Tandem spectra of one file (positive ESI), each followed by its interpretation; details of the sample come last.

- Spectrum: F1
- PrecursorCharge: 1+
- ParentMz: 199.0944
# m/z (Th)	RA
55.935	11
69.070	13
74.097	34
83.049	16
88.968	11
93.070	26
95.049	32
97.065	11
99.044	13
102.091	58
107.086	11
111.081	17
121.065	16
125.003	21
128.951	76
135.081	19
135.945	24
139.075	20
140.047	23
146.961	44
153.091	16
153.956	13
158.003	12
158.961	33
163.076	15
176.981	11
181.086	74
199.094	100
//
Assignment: Low-mass fragments fit 69.070 C5H9+. No formula scored well. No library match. Eluted at 89 s.

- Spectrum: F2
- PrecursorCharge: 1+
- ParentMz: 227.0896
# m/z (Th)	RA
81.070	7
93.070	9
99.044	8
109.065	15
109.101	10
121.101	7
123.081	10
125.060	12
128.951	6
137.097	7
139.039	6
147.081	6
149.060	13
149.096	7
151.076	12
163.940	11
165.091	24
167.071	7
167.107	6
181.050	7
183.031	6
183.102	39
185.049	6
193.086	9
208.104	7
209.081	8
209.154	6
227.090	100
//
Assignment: Ion formula probably C9H16NaO5+. This ion alone may not settle the call. Eluted at 90 s.

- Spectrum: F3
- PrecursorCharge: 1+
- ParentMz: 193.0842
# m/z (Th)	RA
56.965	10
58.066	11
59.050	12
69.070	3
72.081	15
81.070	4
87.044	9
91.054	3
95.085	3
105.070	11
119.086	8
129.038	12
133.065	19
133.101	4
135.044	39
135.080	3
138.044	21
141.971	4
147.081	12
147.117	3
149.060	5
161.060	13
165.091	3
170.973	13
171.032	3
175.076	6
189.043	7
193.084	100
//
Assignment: Ion formula probably C9H14NaO3+. This spectrum alone may not be enough to confirm it. Eluted at 92 s.

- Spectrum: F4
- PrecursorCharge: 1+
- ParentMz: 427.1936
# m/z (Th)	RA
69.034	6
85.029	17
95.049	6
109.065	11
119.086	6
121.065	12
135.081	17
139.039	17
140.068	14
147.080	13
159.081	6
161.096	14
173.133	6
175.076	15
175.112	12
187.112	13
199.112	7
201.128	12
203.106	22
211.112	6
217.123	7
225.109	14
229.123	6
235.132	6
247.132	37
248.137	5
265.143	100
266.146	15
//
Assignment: Ion formula probably C21H31O9+. This ion alone may not settle the call. Estimated probability 0.84. Eluted at 93 s.
Assigned peaks: 69.034: C4H5O+; 85.029: C4H5O2+; 95.049: C6H7O+; 109.065: C7H9O+; 119.086: C9H11+; 121.065: C8H9O+; 135.081: C9H11O+; 139.039: C7H7O3+; 147.080: C10H11O+; 159.081: C11H11O+; 161.096: C11H13O+; 173.133: C13H17+; 175.076: C11H11O2+; 175.112: C12H15O+; 187.112: C13H15O+; 199.112: C14H15O+; 201.128: C14H17O+; 203.106: C13H15O2+; 211.112: C15H15O+; 217.123: C14H17O2+; 229.123: C15H17O2+; 235.132: C14H19O3+; 247.132: C15H19O3+; 265.143: C15H21O4+

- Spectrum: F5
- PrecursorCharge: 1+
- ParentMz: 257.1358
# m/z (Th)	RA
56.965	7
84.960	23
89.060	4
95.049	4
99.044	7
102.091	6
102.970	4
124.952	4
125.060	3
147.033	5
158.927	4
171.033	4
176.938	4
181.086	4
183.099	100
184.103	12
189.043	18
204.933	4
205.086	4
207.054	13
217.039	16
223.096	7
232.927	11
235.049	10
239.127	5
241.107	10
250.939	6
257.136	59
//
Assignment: Ion formula probably C11H22NaO5+. This scan alone may not settle the call. Eluted at 93 s.

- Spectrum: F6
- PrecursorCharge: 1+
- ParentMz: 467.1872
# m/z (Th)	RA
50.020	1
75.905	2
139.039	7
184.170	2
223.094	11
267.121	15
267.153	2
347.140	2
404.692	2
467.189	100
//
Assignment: Ion formula probably C21H32NaO10+. This scan alone may not settle the call. Estimated probability 0.71. Eluted at 93 s.
Assigned peaks: 139.039: C7H7O3+; 223.094: C10H16NaO4+; 267.121: C12H20NaO5+; 467.189: C21H32NaO10+ (precursor)

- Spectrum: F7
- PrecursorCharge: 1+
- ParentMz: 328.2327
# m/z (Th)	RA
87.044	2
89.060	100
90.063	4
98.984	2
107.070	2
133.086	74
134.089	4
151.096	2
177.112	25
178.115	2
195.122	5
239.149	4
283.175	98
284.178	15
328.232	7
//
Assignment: Tentatively CCOCCOCCOCCOCCOCCOCCO (C14H30O7, [M+NH4]+). Class: Organooxygen compounds. Estimated probability 0.63. Eluted at 94 s.
Assigned peaks: 89.060: C4H9O2+; 133.086: C6H13O3+; 177.112: C8H17O4+; 195.122: C8H19O5+; 239.149: C10H23O6+ loss of C4H11NO; 283.175: C12H27O7+ loss of C2H7N; 328.232: C14H34NO7+ (precursor)
Ranked candidates for C14H30O7 [M+NH4]+: 63% CCOCCOCCOCCOCCOCCOCCO; 37% something else

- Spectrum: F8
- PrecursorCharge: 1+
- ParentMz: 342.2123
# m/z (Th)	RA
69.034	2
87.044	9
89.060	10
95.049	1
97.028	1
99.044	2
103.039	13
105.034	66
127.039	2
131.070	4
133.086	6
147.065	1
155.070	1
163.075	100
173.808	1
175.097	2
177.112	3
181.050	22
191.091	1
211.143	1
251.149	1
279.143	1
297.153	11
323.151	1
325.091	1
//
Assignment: Ion C14H32NO8+, likely [M+NH4]+ of C14H28O8; structure open. This scan alone may not settle the call. Estimated probability 0.81. Eluted at 95 s.
Assigned peaks: 87.044: C4H7O2+; 89.060: C4H9O2+; 103.039: C4H7O3+; 105.034: C7H5O+; 131.070: C6H11O3+; 133.086: C6H13O3+; 163.075: C10H11O2+; 181.050: C9H9O4+; 297.153: C12H25O8+ loss of C2H7N
Ranked candidates for C14H28O8 [M+NH4]+: 10% CCOC(=O)COCCOCCOCCOCCOCCO; 90% something else

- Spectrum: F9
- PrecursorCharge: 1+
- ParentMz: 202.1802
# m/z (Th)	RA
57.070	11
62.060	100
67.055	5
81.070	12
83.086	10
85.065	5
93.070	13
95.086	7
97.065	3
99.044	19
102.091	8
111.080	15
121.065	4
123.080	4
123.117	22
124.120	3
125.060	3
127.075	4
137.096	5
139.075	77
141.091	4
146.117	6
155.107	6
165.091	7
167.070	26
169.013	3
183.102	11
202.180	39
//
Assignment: Ion formula probably C11H24NO2+. Estimated probability 0.81. Eluted at 96 s.
Assigned peaks: 57.070: C4H9+; 67.055: C5H7+; 81.070: C6H9+; 83.086: C6H11+; 85.065: C5H9O+; 93.070: C7H9+; 95.086: C7H11+; 99.044: C5H7O2+; 111.080: C7H11O+ loss of C4H13NO; 123.117: C9H15+ loss of C2H9NO2; 202.180: C11H24NO2+ (precursor)

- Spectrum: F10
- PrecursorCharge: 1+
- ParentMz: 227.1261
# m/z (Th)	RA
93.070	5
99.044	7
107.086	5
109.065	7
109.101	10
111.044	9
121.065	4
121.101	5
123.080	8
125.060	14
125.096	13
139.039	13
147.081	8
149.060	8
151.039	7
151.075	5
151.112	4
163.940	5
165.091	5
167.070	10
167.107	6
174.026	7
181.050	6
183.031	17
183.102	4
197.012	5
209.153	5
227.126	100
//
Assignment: Low-mass fragments fit 121.101 C9H13+, 111.044 C6H7O2+, 109.101 C8H13+, 107.086 C8H11+, 99.044 C5H7O2+, 93.070 C7H9+. No formula scored well. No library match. Eluted at 96 s.

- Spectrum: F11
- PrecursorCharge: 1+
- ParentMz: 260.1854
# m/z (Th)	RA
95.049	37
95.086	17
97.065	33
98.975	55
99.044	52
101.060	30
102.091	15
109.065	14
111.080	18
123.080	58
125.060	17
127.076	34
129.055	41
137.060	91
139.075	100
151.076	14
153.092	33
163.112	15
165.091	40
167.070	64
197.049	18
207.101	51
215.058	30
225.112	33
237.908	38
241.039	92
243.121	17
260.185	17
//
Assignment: Ion C13H26NO4+, likely [M+NH4]+ of C13H22O4; structure open. This scan alone may not settle the call. Estimated probability 0.84. Eluted at 96 s.
Assigned peaks: 95.049: C6H7O+; 95.086: C7H11+; 97.065: C6H9O+; 99.044: C5H7O2+; 101.060: C5H9O2+; 109.065: C7H9O+; 111.080: C7H11O+; 123.080: C8H11O+; 125.060: C7H9O2+; 127.076: C7H11O2+; 129.055: C6H9O3+; 137.060: C8H9O2+; 139.075: C8H11O2+; 163.112: C11H15O+ loss of C2H11NO3; 165.091: C10H13O2+ loss of C3H13NO2; 260.185: C13H26NO4+ (precursor)

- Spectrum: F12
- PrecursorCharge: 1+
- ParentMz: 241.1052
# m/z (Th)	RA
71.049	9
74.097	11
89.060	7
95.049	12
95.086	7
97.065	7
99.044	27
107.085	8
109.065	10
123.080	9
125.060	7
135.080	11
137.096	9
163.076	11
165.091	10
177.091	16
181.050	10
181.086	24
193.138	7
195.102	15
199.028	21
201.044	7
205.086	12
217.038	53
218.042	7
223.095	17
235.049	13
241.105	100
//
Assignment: Ion formula probably C10H18NaO5+. This ion alone may not settle the call. Eluted at 96 s.

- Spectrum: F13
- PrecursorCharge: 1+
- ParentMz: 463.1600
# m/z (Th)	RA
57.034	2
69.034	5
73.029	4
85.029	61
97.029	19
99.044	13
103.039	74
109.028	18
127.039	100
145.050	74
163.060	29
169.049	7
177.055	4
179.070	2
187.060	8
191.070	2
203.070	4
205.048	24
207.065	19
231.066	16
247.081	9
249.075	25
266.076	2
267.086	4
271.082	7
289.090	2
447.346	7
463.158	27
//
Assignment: Ion formula probably C21H28NaO10+. This scan alone may not settle the call. Estimated probability 0.74. Eluted at 98 s.
Assigned peaks: 69.034: C4H5O+; 73.029: C3H5O2+; 85.029: C4H5O2+; 97.029: C5H5O2+; 99.044: C5H7O2+; 103.039: C4H7O3+; 109.028: C6H5O2+; 127.039: C6H7O3+; 145.050: C6H9O4+; 163.060: C6H11O5+; 169.049: C8H9O4+; 187.060: C8H11O5+; 203.070: C12H11O3+; 205.048: C9H10NaO4+; 207.065: C11H11O4+; 231.066: C13H11O4+; 247.081: C10H15O7+; 249.075: C13H13O5+; 271.082: C12H15O7+; 463.158: C21H28NaO10+ (precursor)
Ranked candidates for C21H28O10 [M+Na]+: 25% COc1cc(C(O)C(CO)Oc2c(OC)cc(C(O)C(O)CO)cc2OC)ccc1O; 75% something else

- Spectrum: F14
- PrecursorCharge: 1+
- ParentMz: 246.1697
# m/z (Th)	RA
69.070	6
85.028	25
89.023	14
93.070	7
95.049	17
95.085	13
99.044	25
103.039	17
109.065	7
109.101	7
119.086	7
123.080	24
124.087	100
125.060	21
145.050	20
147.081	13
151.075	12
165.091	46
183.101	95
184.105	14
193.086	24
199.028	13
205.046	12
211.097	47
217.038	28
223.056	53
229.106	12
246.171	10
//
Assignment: Ion formula probably C12H24NO4+. Estimated probability 0.71. Eluted at 98 s.
Assigned peaks: 69.070: C5H9+; 85.028: C4H5O2+; 89.023: C3H5O3+; 93.070: C7H9+; 95.049: C6H7O+; 95.085: C7H11+; 99.044: C5H7O2+; 103.039: C4H7O3+; 109.065: C7H9O+; 109.101: C8H13+; 119.086: C9H11+; 123.080: C8H11O+; 125.060: C7H9O2+; 145.050: C6H9O4+; 147.081: C10H11O+ loss of C2H13NO3; 151.075: C9H11O2+ loss of C3H13NO2; 165.091: C10H13O2+ loss of C2H11NO2; 183.101: C10H15O3+ loss of C2H9NO; 246.171: C12H24NO4+ (precursor)

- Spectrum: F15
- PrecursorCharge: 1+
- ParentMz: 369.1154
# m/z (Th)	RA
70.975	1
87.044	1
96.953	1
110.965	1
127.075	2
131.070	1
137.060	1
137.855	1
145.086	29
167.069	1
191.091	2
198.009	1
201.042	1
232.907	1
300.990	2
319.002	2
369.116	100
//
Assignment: Ion C15H22NaO9+, likely [M+Na]+ of C15H22O9; structure open. This scan alone may not settle the call. Estimated probability 0.72. Eluted at 99 s.
Assigned peaks: 127.075: C7H11O2+; 145.086: C7H13O3+; 191.091: C8H15O5+; 369.116: C15H22NaO9+ (precursor)

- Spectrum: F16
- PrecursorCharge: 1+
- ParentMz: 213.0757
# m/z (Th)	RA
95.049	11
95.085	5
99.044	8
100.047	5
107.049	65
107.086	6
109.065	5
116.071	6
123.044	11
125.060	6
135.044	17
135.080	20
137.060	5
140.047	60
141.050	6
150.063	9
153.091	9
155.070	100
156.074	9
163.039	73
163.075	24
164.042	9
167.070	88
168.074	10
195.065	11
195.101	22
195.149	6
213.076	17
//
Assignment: Likely Danielone, COc1cc(C(=O)CO)cc(OC)c1O (C10H12O5, [M+H]+). Class: Organooxygen compounds. Estimated probability 0.72. Eluted at 100 s.
Assigned peaks: 95.049: C6H7O+; 95.085: C7H11+; 99.044: C5H7O2+; 107.049: C7H7O+; 107.086: C8H11+; 109.065: C7H9O+; 123.044: C7H7O2+ loss of C3H6O3; 125.060: C7H9O2+ loss of C3H4O3; 135.044: C8H7O2+ methylenedioxybenzyl or methoxybenzoyl; 135.080: C9H11O+ loss of CH2O4; 137.060: C8H9O2+ loss of C2H4O3; 140.047: C7H8O3+•; 155.070: C8H11O3+ from *c1cc(OC)c(O)c(OC)c1; 163.039: C9H7O3+ loss of CH6O2; 167.070: C9H11O3+ loss of CH2O2; 195.065: C10H11O4+ loss of H2O; 213.076: C10H13O5+ (precursor)
Ranked candidates for C10H12O5 [M+H]+: 72% Danielone, COc1cc(C(=O)CO)cc(OC)c1O; 28% something else

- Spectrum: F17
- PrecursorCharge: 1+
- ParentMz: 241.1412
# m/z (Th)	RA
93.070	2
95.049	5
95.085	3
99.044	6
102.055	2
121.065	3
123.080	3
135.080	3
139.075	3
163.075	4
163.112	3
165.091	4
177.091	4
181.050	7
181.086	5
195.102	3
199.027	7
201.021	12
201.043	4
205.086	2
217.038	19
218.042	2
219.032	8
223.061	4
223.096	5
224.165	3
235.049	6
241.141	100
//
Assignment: Ion formula C11H22NaO4+; adduct and structure open. This ion alone may not settle the call. Eluted at 100 s.

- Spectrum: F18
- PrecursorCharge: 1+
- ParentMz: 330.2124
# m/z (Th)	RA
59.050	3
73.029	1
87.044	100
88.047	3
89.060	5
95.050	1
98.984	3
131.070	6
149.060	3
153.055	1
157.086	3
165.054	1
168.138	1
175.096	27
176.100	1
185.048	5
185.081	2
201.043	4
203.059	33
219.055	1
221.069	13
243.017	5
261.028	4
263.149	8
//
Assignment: Ion formula probably C13H32NO8+. This ion alone may not settle the call. Estimated probability 0.84. Eluted at 100 s.
Assigned peaks: 87.044: C4H7O2+; 89.060: C4H9O2+; 131.070: C6H11O3+; 175.096: C8H15O4+; 263.149: C12H23O6+ loss of CH9NO2

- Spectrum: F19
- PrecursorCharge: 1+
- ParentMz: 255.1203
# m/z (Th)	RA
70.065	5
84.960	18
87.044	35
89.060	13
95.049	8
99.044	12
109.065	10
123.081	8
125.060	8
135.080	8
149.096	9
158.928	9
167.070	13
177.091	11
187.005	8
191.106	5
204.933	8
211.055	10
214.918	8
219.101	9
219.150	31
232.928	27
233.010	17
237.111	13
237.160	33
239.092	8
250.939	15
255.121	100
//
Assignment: Low-mass fragments fit 89.060 C4H9O2+, 87.044 C4H7O2+, 70.065 C4H8N+. No formula scored well. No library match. Eluted at 100 s.

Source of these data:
Organism: Homo sapiens
Instrument: Q Exactive
Method: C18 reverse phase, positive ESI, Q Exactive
Time: day 1
Material: arm skin swab
Extract: ethanol-water (9:1)
